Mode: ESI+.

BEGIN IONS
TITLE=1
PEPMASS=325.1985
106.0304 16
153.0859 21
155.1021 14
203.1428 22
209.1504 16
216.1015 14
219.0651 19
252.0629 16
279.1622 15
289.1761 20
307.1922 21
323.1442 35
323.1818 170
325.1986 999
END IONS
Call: Ion formula probably C16H30NaO5+. A better scan would help confirm this. tR 174 s.

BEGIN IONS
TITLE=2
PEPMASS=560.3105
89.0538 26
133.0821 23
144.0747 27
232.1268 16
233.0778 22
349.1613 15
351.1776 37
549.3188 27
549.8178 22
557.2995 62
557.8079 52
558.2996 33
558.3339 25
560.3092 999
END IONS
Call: Ion formula probably C27H46NO11+. A better scan would help confirm this. tR 177 s.

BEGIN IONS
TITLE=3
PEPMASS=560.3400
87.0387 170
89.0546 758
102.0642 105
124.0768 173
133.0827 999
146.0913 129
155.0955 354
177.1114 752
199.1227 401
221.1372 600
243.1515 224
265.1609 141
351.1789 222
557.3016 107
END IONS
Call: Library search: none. No confident formula. By mass alone: 124.0768 C7H10NO+, 102.0642 C3H8N3O+. tR 178 s.

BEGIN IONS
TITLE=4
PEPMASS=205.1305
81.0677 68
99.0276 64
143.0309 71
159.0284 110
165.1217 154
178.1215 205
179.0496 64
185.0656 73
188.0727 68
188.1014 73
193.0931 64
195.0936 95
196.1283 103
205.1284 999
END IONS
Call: Composition C10H18N2NaO+; not identified further. A better scan would help confirm this. tR 179 s.

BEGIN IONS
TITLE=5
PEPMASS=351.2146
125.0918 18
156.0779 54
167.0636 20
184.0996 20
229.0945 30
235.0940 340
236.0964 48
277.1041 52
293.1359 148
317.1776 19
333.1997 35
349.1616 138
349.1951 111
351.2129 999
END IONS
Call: Ion formula probably C20H31O5+. A better scan would help confirm this. Estimated probability 0.84. tR 179 s.
Fragment ions: 235.0940: C13H15O4+ | 293.1359: C16H21O5+ (C4H10 lost) | 351.2129: C20H31O5+ precursor

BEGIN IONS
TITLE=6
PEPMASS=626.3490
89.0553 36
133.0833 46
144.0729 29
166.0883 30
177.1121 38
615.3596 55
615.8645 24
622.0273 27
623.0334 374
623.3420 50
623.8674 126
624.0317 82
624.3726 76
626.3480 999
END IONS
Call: Ion formula probably C32H52NO11+. A better scan would help confirm this. tR 181 s.

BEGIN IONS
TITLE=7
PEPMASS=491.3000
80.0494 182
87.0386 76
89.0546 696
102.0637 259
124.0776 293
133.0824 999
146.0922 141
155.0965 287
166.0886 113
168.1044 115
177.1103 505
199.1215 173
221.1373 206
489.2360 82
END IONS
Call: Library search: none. No confident formula. By mass alone: 80.0494 C5H6N+. tR 186 s.

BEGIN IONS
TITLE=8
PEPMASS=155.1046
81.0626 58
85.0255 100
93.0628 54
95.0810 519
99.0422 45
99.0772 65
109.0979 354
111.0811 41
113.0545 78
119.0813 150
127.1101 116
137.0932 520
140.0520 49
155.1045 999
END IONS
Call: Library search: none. Formula candidates: C7H16NaO2+, score 0.17. Mass differences fit H2O to 137.0932, CO to 127.1101, CH2O2 to 109.0979. tR 186 s.

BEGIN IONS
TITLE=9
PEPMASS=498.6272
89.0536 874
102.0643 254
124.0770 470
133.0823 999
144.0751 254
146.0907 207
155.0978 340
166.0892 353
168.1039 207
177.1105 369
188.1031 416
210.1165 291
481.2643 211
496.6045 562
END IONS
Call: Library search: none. No confident formula. By mass alone: 102.0643 C3H8N3O+. tR 186 s.

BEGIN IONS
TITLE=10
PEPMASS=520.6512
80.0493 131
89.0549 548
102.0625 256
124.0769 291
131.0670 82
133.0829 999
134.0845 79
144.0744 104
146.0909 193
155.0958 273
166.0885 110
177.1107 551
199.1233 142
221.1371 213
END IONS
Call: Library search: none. No confident formula. By mass alone: 144.0744 C5H10N3O2+, 124.0769 C7H10NO+. tR 188 s.

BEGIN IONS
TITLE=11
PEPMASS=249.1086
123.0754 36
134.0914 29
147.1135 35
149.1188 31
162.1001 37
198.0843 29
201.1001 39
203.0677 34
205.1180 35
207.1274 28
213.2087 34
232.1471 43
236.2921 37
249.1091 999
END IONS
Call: Composition C12H18NaO4+; not identified further. Another ion of the same compound would help confirm this. tR 189 s.

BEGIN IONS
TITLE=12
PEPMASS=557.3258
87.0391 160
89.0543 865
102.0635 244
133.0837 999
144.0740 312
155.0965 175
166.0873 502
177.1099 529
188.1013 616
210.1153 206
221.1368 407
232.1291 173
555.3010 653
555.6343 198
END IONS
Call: Ion formula probably C28H49N2O7S+. Another ion of the same compound would help confirm this. Estimated probability 0.90. tR 189 s.
Fragment ions: 210.1153: C8H20NO3S+

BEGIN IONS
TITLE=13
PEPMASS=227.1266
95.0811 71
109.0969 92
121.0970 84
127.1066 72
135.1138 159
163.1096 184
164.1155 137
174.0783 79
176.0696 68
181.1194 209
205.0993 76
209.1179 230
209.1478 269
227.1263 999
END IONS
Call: Ion formula probably C12H19O4+. tR 189 s.

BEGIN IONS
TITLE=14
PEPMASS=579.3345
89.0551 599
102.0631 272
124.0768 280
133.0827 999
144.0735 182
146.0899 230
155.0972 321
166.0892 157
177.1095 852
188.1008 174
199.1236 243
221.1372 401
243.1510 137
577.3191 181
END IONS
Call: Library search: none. No confident formula. By mass alone: 124.0768 C7H10NO+. tR 190 s.

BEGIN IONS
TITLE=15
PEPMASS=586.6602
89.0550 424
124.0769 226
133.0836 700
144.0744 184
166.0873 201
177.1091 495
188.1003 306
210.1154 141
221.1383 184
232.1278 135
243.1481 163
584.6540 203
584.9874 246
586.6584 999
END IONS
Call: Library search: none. No confident formula. By mass alone: 144.0744 C5H10N3O2+. tR 190 s.

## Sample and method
Organism or sample type: Homo sapiens
Acquired on: maXis
Material: skin
Clinical group: healthy
Data set: DrugMetabolism
Keywords: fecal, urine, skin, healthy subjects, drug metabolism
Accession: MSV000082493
